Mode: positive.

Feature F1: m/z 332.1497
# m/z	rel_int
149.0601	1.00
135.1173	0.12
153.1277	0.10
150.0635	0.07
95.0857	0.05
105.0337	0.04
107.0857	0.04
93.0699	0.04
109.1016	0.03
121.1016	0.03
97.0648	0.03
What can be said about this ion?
Likely Diethylene glycol dibenzoate, O=C(OCCOCCOC(=O)c1ccccc1)c1ccccc1 (C18H18O5, [M+NH4]+). Likely class: Benzene and substituted derivatives. Observed at 303 s.
Structure candidates for C18H18O5 [M+NH4]+, most likely first: Diethylene glycol dibenzoate, O=C(OCCOCCOC(=O)c1ccccc1)c1ccccc1: 0.80; something else: 0.20

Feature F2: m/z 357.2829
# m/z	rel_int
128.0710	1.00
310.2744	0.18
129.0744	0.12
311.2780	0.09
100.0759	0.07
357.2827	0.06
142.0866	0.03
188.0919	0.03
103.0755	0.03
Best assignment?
Ion formula probably C20H38NO4+. The selected precursor is its M+1 isotope peak. Observed at 316 s.

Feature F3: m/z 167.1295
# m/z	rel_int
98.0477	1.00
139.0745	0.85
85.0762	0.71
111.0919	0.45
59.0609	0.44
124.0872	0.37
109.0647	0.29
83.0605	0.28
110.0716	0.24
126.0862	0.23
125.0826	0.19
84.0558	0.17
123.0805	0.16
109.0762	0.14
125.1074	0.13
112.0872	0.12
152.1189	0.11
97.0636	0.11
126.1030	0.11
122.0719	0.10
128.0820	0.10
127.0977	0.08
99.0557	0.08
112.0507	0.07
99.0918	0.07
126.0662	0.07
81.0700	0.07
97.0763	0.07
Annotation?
Neutral losses: C3H6 to 125.0826, C2H7N to 122.0719. Composition C8H15N4+; not identified further. Observed at 523 s.

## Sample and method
Species: Homo sapiens
Acquired on: Q Exactive
Preparation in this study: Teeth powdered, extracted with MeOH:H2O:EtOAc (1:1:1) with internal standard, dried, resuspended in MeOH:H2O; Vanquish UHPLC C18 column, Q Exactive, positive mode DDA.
Treatment: no bleaching (control)
Method: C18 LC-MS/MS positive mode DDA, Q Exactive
Material: tooth crown (enamel and dentin)
Study: phase 3 300 human teeth samples
Tags: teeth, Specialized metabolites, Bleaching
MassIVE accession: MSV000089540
